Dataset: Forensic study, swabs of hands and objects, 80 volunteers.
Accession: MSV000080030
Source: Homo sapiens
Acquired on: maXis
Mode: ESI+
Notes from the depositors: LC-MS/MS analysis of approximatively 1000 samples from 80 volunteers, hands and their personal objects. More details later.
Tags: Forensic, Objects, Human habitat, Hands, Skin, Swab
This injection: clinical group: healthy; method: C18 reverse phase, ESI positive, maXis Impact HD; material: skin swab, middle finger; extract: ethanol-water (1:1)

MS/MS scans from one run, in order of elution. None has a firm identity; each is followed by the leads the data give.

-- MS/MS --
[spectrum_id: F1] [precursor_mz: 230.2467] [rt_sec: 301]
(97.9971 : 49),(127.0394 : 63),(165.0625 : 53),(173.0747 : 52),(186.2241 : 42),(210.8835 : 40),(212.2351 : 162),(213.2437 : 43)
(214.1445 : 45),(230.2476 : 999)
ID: Ion formula probably C14H32NO+.

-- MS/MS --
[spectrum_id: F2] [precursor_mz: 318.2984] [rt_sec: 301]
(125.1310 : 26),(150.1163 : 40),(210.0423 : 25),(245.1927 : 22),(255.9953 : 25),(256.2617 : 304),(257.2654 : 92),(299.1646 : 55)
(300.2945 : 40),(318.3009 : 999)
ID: Ion formula probably C18H40NO3+. (p = 0.85).
Assigned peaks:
  125.1310 C9H17+
  256.2617 C16H34NO+ (C2H6O2 lost)
  318.3009 precursor

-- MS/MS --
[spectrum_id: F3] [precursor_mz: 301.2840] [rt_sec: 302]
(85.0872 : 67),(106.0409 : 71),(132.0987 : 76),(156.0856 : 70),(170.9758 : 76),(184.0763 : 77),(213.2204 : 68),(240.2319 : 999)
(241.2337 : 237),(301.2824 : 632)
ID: Ion formula probably C17H37N2O2+. (p = 0.60).
Assigned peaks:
  213.2204 C14H29O+ (C3H8N2O lost)
  240.2319 C15H30NO+ (C2H7NO lost)
  301.2824 precursor
Possible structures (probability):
  lauramidopropyl dimethylamine oxide, CCCCCCCCCCCC(=O)NCCC[N+](C)(C)[O-] as [M+H]+ 38%
  N-[3-(2-hydroxyethylamino)propyl]dodecanamide, CCCCCCCCCCCC(=O)NCCCNCCO as [M+H]+ 4%
  N-[3-(1-hydroxyethylamino)propyl]dodecanamide, CCCCCCCCCCCC(=O)NCCCNC(C)O as [M+H]+ 3%
  3-(dodecanoylamino)propyl-hydroxy-dimethylazanium, CCCCCCCCCCCC(=O)NCCC[N+](C)(C)O as [M]+ 3%
  other 52%

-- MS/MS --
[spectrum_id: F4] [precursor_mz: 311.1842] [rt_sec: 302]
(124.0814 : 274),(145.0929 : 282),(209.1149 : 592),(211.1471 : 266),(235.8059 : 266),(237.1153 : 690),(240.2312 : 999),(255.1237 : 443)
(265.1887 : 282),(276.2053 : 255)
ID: Ion formula probably C17H27O5+. Some main peaks are unassigned, so the spectrum may be mixed.

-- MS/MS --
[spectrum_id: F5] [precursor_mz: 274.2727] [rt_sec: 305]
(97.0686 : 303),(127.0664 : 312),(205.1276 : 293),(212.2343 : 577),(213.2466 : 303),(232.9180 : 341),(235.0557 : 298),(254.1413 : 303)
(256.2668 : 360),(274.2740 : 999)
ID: Ion formula probably C16H36NO2+. Some main peaks are unassigned, so the spectrum may be mixed.

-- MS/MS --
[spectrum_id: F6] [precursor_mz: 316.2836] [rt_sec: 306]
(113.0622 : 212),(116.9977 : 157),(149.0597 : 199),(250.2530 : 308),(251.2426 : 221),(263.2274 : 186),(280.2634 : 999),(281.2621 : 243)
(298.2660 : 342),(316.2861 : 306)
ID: Ion formula C18H38NO3+; adduct and structure open. Some main peaks are unassigned, so the spectrum may be mixed.

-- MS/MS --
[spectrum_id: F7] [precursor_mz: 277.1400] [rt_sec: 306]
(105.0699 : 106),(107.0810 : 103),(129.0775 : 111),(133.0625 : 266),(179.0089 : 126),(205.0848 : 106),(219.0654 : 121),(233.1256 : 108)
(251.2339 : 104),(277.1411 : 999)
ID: Ion formula probably C14H22NaO4+. This ion alone may not settle the call.

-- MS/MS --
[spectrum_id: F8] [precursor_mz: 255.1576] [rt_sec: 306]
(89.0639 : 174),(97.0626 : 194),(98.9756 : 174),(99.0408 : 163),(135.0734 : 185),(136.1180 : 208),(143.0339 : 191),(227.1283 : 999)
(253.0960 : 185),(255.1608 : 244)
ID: Ion formula probably C14H23O4+. A better scan would help confirm this. Some main peaks are unassigned, so the spectrum may be mixed.

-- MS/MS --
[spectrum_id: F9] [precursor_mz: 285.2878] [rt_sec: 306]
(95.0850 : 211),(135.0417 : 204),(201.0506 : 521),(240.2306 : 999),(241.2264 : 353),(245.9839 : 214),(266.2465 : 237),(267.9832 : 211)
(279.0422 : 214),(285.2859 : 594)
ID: Losses from the precursor: C2H7N to 240.2306. No formula scored well. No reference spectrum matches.

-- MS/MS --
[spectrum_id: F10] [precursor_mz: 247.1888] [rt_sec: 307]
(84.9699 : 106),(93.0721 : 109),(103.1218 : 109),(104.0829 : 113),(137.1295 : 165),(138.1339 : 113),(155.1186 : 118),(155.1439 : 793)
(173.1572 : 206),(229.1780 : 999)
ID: [M+H]+ of MG 10:0, C13H26O4.

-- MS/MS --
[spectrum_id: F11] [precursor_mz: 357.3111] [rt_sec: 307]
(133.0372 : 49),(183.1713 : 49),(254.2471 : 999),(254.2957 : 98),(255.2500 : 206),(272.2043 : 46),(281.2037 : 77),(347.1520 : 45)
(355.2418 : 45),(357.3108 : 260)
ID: Ion formula probably C20H41N2O3+. (p = 0.79).
Assigned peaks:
  254.2471 C16H32NO+
  357.3108 precursor

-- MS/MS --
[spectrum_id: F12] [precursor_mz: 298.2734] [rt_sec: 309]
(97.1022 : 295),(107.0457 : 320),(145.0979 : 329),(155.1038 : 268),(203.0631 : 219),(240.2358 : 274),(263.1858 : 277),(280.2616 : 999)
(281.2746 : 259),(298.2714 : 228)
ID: Ion formula C18H36NO2+; adduct and structure open. Some main peaks are unassigned, so the spectrum may be mixed.

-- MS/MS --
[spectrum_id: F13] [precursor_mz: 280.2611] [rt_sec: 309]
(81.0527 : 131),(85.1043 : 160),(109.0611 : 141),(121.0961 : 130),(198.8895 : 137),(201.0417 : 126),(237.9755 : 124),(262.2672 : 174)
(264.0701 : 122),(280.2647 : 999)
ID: Ion formula probably C18H34NO+. This ion alone may not settle the call. Some main peaks are unassigned, so the spectrum may be mixed.

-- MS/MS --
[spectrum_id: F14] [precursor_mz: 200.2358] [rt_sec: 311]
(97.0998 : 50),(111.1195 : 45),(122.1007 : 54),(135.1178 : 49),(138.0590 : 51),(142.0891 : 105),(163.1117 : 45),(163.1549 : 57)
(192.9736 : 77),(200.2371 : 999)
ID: Ion formula probably C13H30N+. A better scan would help confirm this.

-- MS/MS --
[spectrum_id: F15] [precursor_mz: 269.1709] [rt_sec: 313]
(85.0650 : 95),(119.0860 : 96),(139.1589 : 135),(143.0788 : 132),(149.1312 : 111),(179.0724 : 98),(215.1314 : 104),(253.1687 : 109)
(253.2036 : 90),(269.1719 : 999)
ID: By mass alone: 85.0650 C5H9O+. No formula scored well. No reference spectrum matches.

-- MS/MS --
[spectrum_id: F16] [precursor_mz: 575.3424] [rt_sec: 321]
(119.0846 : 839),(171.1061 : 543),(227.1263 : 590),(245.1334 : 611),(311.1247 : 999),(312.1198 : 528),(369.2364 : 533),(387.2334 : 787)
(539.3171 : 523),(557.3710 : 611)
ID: Ion formula probably C29H51O11+. A better scan would help confirm this. Some main peaks are unassigned, so the spectrum may be mixed.

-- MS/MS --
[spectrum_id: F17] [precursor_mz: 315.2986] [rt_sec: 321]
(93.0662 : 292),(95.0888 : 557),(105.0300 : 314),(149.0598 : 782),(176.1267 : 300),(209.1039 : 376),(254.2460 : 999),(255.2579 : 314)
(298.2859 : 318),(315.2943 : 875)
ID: No formula scored well. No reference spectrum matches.

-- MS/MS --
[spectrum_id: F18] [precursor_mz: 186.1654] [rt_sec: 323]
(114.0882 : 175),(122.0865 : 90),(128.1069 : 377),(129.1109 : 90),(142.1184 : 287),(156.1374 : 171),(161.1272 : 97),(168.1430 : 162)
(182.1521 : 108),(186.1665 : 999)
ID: No formula scored well. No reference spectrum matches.

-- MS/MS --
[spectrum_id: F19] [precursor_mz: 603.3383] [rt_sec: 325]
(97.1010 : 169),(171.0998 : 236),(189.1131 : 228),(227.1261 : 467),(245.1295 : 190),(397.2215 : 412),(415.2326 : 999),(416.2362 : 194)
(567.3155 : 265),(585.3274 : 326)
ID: Ion formula probably C30H51O12+.
Assigned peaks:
  97.1010 C7H13+
  227.1261 C12H19O4+
  397.2215 C21H33O7+
  415.2326 C21H35O8+
  567.3155 C30H47O10+ (2 H2O lost)
  585.3274 C30H49O11+ (H2O lost)

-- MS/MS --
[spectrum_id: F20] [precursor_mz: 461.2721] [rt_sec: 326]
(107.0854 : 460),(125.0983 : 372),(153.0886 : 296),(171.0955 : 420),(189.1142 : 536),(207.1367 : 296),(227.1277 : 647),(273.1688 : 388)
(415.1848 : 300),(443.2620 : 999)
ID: Ion formula probably C23H41O9+. A better scan would help confirm this. Some main peaks are unassigned, so the spectrum may be mixed.

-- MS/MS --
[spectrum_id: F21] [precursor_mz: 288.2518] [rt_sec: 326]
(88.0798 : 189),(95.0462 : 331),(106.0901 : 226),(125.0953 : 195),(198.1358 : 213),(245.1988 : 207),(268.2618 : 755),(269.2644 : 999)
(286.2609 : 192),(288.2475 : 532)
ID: No formula scored well. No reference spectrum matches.

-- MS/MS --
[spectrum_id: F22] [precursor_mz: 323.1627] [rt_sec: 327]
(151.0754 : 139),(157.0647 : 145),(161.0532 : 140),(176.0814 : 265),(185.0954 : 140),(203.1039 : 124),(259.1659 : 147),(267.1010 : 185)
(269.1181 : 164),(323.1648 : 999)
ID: Ion formula probably C21H23O3+.

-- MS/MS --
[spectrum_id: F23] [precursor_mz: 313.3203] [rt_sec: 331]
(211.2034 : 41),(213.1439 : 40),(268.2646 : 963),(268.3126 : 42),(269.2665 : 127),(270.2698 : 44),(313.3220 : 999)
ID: Ion formula probably C19H41N2O+. A better scan would help confirm this. (p = 0.74).
Assigned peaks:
  268.2646 C17H34NO+ (C2H7N lost)
  313.3220 precursor
Possible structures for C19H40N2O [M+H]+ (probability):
  N-[3-(dimethylamino)propyl]tetradecanamide, CCCCCCCCCCCCCC(=O)NCCCN(C)C 6%
  N-[2-(dimethylamino)ethyl]pentadecanamide, CCCCCCCCCCCCCCC(=O)NCCN(C)C 4%
  other 90%

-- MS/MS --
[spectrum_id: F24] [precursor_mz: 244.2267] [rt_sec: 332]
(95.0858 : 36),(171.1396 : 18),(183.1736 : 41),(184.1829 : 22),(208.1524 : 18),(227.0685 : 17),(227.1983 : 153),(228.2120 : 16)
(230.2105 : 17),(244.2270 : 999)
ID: Likely N-lauroylethanolamine, CCCCCCCCCCCC(=O)NCCO or a close isomer (C14H29NO2, [M+H]+). (p = 0.74).
Assigned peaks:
  95.0858 C7H11+
  183.1736 C12H23O+ (C2H7NO lost)
  227.1983 C14H27O2+ (NH3 lost)
  230.2105 C13H28NO2+ (CH2 lost)
  244.2270 precursor
Possible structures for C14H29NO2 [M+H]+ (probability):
  N-lauroylethanolamine, CCCCCCCCCCCC(=O)NCCO 43%
  other 57%

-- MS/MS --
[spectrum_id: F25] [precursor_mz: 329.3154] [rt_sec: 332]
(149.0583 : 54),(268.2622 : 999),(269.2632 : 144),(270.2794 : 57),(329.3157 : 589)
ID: Ion formula probably C19H41N2O2+. (p = 0.54).
Assigned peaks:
  268.2622 C17H34NO+ (C2H7NO lost)
  270.2794 C17H36NO+ (C2H5NO lost)
  329.3157 precursor
Possible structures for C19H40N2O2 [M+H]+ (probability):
  N,N-dimethyl-3-(tetradecanoylamino)propan-1-amine oxide, CCCCCCCCCCCCCC(=O)NCCC[N+](C)(C)[O-] 13%
  other 87%

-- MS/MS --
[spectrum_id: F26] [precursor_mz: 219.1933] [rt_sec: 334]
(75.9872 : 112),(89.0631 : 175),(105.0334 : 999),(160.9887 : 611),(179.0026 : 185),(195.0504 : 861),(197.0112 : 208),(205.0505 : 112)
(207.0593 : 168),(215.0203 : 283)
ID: Ion formula probably C12H27O3+. A better scan would help confirm this. Some main peaks are unassigned, so the spectrum may be mixed.

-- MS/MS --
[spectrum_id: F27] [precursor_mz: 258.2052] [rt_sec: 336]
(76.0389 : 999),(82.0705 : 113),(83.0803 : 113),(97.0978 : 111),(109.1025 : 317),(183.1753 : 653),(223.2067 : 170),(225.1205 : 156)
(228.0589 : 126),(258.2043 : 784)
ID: Tentatively N-Lauroylglycine, CCCCCCCCCCCC(=O)NCC(=O)O or a related isomer (C14H27NO3, [M+H]+).

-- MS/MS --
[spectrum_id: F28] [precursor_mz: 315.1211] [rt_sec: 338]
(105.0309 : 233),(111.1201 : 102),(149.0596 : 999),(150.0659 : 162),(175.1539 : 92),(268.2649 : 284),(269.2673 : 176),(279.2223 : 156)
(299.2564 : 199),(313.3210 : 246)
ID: Tentatively Diethylene glycol dibenzoate, O=C(OCCOCCOC(=O)c1ccccc1)c1ccccc1 or a related isomer (C18H18O5, [M+H]+). Some main peaks are unassigned, so the spectrum may be mixed.

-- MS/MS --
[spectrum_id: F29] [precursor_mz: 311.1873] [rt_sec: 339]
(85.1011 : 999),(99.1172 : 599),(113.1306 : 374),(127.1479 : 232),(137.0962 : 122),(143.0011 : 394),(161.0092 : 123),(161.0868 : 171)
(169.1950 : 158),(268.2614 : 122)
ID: Ion formula probably C14H31O5S+. (p = 0.54).
Assigned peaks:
  85.1011 C6H13+
  99.1172 C7H15+
  127.1479 C9H19+
  137.0962 C9H13O+
  143.0011 C2H7O5S+
  169.1950 C12H25+
Possible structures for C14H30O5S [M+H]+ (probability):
  C12-ae1s (tentative), CCCCCCCCCCCCOCCOS(=O)(=O)O 31%
  2-(2,6,8-trimethylnonan-4-yloxy)ethyl hydrogen sulfate, CC(C)CC(C)CC(CC(C)C)OCCOS(=O)(=O)O 4%
  2-dodecan-2-yloxyethyl hydrogen sulfate, CCCCCCCCCCC(C)OCCOS(=O)(=O)O 4%
  (7-ethyl-1-hydroxy-2-methylundecan-4-yl) hydrogen sulfate, CCCCC(CC)CCC(CC(C)CO)OS(=O)(=O)O 3%
  other 58%

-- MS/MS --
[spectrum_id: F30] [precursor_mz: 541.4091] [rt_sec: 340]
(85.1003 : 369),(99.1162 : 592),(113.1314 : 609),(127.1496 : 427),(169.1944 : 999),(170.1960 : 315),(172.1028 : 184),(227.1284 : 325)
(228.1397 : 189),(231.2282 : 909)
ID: By mass alone: 169.1944 C12H25+, 113.1314 C8H17+, 99.1162 C7H15+, 85.1003 C6H13+. No formula scored well. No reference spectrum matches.
